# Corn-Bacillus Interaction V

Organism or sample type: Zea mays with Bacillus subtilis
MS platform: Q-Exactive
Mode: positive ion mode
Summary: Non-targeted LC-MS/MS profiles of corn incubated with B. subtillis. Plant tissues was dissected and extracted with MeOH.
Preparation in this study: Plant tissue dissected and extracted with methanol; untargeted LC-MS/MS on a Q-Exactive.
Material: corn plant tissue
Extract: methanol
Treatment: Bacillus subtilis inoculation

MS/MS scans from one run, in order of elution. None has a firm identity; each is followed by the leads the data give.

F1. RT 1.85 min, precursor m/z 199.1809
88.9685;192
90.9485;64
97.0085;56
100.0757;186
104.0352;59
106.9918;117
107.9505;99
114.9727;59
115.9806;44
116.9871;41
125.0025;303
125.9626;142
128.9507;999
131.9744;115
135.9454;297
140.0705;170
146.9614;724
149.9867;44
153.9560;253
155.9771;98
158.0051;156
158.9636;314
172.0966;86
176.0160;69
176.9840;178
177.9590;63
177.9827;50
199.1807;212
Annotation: Tentative composition C11H23N2O+. This spectrum alone may not be enough to confirm it. Much of the strong signal is not assigned to this ion.

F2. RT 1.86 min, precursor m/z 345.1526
85.0286;121 C4H5O2+
89.0597;133 C4H9O2+
97.0295;54 C5H5O2+
121.0649;134 C8H9O+
127.0408;45
133.0860;118 C6H13O3+
145.0515;73
183.0992;999 C8H16NaO3+ (C6H10O5 lost)
184.1026;118
185.0447;226 C8H9O5+ (C6H17NaO3 lost)
345.1522;960 C14H26NaO8+ precursor
Annotation: Ion C14H26NaO8+, likely [M+Na]+ of C14H26O8; structure open.

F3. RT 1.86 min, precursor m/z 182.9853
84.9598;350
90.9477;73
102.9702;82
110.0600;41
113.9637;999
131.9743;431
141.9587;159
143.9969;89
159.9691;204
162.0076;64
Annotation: Likely inorganic or metal-containing ion.

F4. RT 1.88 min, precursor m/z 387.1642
89.0597;433 C4H9O2+
133.0860;306 C6H13O3+
155.0726;123
177.1149;81
181.0523;68
225.1099;999 C10H18NaO4+ (C6H10O5 lost)
226.1137;155
227.0901;339 C9H16NaO5+ (C7H12O4 lost)
227.1284;51 C12H19O4+ (C4H9NaO5 lost)
301.0703;96
371.2263;136
387.1618;367 C16H28NaO9+ precursor
Annotation: Tentative composition C16H28NaO9+. This scan alone may not settle the call.

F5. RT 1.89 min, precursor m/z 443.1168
95.0106;46 C3H4NaO2+
96.0182;83
97.0274;50
113.0210;87 C3H6NaO3+
125.0212;63 C4H6NaO3+
127.0385;65 C6H7O3+
128.0444;99
141.0521;76 C5H10NaO3+
157.0472;112 C5H10NaO4+
158.0553;79
161.0209;337 C7H6NaO3+
162.0278;50
169.0472;100 C6H10NaO4+
177.0159;85 C7H6NaO4+
184.0369;59 C8H8O5+•
185.0422;170 C6H10NaO5+
186.0499;255
192.0419;44 C10H8O4+•
193.0472;318 C8H10NaO4+
201.0369;212 C6H10NaO6+
218.0401;68
243.0477;69 C8H12NaO7+
274.0655;183
324.0815;117 C13H17NaO8+•
355.1005;98 C14H20NaO9+ (C3H4O3 lost)
412.0979;276 C16H21NaO11+•
413.1023;105
443.1159;999 C17H24NaO12+ precursor
Annotation: Ion C17H24NaO12+, likely [M+Na]+ of C17H24O12; structure open.

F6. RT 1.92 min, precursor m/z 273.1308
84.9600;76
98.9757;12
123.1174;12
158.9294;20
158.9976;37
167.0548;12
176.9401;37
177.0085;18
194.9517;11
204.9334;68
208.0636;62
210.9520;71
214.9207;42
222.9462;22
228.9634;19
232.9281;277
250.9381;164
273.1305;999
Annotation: Likely inorganic or metal-containing ion.

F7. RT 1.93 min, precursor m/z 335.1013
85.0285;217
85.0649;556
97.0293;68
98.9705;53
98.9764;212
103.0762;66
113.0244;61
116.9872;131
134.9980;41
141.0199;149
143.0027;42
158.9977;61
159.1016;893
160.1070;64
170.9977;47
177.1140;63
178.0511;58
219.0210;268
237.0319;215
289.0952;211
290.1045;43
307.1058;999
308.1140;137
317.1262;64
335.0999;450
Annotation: Mass differences fit CO to 307.1058, CH2O2 to 289.0952. Low-mass fragments fit 103.0762 C5H11O2+, 97.0293 C5H5O2+, 85.0649 C5H9O+, 85.0285 C4H5O2+.

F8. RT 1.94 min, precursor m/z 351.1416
85.0290;30 C4H5O2+
85.0649;227 C5H9O+
109.1022;31 C8H13+
129.0918;32 C7H13O2+
141.0193;29 C6H5O4+
155.1089;101
159.1018;450 C8H15O3+ (C8H9NaO4 lost)
173.1198;97
177.1152;76
178.0518;25
191.0677;175 C9H12NaO3+ (C7H12O4 lost)
230.1424;20
351.1415;999 C16H24NaO7+ precursor
Annotation: Tentative composition C16H24NaO7+.

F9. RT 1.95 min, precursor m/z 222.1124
98.9753;73
103.0754;999 C5H11O2+ (C7H5NO lost)
116.9858;54
119.0493;96 C8H7O+ (C4H9NO2 lost)
147.1014;55
155.9747;52
158.9967;53
163.0388;61 C9H7O3+ (C3H9N lost)
177.0066;50
178.0498;74 C9H8NO3+ (C3H8 lost)
178.1229;93 C11H16NO+ (CO2 lost)
200.9725;61
208.0605;152
222.1126;210 C12H16NO3+ precursor
Annotation: Tentative composition C12H16NO3+.

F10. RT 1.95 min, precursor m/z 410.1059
185.0421;87 C6H10NaO5+
203.0526;24 C6H12NaO6+
230.0424;22 C10H9NNaO4+ (C6H12O6 lost)
248.0528;330 C10H11NNaO5+ (C6H10O5 lost)
249.0551;41
266.9824;23
410.1059;999 C16H21NNaO10+ precursor
Annotation: [M+Na]+ of C16H21NO10; a weak lead is COc1ccc2c(c1OC)OC(OC1OC(CO)C(O)C(O)C1O)C(=O)N2 or something close to it.
Possible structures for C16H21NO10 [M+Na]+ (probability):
COc1ccc2c(c1OC)OC(OC1OC(CO)C(O)C(O)C1O)C(=O)N2 42%
CON1C(=O)C(OC2OC(CO)C(O)C(O)C2O)Oc2cc(CO)ccc21 3%
other 55%

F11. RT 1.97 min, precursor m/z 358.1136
127.0390;89 C6H7O3+
145.0496;42 C6H9O4+
150.0551;198 C8H8NO2+
178.0499;999 C9H8NO3+ (C6H12O6 lost)
179.0533;119
196.0605;75 C9H10NO4+ (C6H10O5 lost)
Annotation: Likely HMBOA + O-Hex, COc1ccc2c(c1)OC(OC1OC(CO)C(O)C(O)C1O)C(=O)N2 or a close isomer (C15H19NO9, [M+H]+).
Possible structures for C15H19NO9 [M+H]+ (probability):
HMBOA + O-Hex, COc1ccc2c(c1)OC(OC1OC(CO)C(O)C(O)C1O)C(=O)N2 74%
COc1ccc2c(c1)OC(C1OC(CO)C(O)C(O)C1O)C(=O)N2O 3%
other 23%

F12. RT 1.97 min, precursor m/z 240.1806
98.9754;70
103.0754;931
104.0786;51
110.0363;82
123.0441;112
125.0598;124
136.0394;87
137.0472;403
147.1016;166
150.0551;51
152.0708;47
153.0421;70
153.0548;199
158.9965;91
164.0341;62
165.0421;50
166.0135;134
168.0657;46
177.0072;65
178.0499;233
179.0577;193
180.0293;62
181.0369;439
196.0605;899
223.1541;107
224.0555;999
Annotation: The ion is C10H26NO5+. Much of the strong signal is not assigned to this ion.

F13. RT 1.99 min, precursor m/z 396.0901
185.0421;999 C6H10NaO5+
186.0454;80
203.0526;182 C6H12NaO6+ (C9H7NO4 lost)
231.0476;398 C7H12NaO7+ (C8H7NO3 lost)
379.0872;56
396.0902;130 C15H19NNaO10+ precursor
Annotation: Likely DIMBOA + O-Hex, COc1ccc2c(c1)OC(OC1OC(CO)C(O)C(O)C1O)C(=O)N2O or a close isomer (C15H19NO10, [M+Na]+).
Possible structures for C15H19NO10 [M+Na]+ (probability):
DIMBOA + O-Hex, COc1ccc2c(c1)OC(OC1OC(CO)C(O)C(O)C1O)C(=O)N2O 86%
other 14%

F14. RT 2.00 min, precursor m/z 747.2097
110.0600;48 C6H8NO+
166.0499;888 C8H8NO3+
167.0534;84
194.0448;999 C9H8NO4+
195.0483;107
212.0554;338 C9H10NO5+
Annotation: Tentative composition C30H39N2O20+.
Possible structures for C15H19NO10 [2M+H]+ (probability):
DIMBOA + O-Hex, COc1ccc2c(c1)OC(OC1OC(CO)C(O)C(O)C1O)C(=O)N2O 30%
other 70%

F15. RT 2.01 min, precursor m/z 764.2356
85.0285;59 C4H5O2+
138.0550;51 C7H8NO2+
166.0500;900 C8H8NO3+
167.0534;74
194.0448;999 C9H8NO4+
195.0483;100
212.0554;699 C9H10NO5+
213.0587;68
Annotation: Tentative composition C30H42N3O20+. Another ion of the same compound would help confirm this.

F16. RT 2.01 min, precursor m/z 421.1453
137.0471;73
153.0544;74 C8H9O3+
181.0369;150 C8H7NO4+•
196.0604;689 C9H10NO4+
197.0638;84
224.0554;999 C10H10NO5+ (C6H15NO6 lost)
225.0592;149
242.0658;163 C10H12NO6+ (C6H13NO5 lost)
Annotation: Likely COc1ccc2c(c1OC)OC(OC1OC(CO)C(O)C(O)C1O)C(=O)N2O or a close isomer (C16H21NO11, [M+NH4]+).
Possible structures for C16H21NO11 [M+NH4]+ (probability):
COc1ccc2c(c1OC)OC(OC1OC(CO)C(O)C(O)C1O)C(=O)N2O 72%
other 28%

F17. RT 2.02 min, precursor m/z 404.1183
137.0472;131 C7H7NO2+•
153.0543;106 C8H9O3+
168.0656;42 C8H10NO3+
179.0576;53
181.0369;216 C8H7NO4+•
196.0604;768 C9H10NO4+
197.0638;90
207.0660;51 C11H11O4+ (C5H11NO7 lost)
224.0554;999 C10H10NO5+ (C6H12O6 lost)
225.0589;138
242.0656;44 C10H12NO6+ (C6H10O5 lost)
Annotation: [M+H]+ of C16H21NO11; a weak lead is COc1ccc2c(c1OC)OC(OC1OC(CO)C(O)C(O)C1O)C(=O)N2O or something close to it. Likely class: Organooxygen compounds.
Possible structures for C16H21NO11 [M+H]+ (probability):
COc1ccc2c(c1OC)OC(OC1OC(CO)C(O)C(O)C1O)C(=O)N2O 58%
COc1cc2c(cc1OC)N(O)C(=O)C(OC1OC(CO)C(O)C(O)C1O)O2 (in silico) 3%
other 39%

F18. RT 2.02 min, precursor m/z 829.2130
185.0421;597 C6H10NaO5+
186.0456;42
191.0553;123 C7H11O6+
203.0526;138 C6H12NaO6+
231.0476;356 C7H12NaO7+
426.1008;999 C16H21NNaO11+
427.1041;201
Annotation: Tentative composition C32H42N2NaO22+.

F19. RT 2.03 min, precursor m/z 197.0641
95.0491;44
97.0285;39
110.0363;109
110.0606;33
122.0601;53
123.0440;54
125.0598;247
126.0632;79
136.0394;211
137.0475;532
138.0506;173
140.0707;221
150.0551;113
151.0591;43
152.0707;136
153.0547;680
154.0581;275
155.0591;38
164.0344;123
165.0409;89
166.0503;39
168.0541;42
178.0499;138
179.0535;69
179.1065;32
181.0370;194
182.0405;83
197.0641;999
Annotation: Ion C9H10NO4+, likely [M+H]+ of C9H9NO4; structure open. What was isolated is the M+1 isotope of that ion.
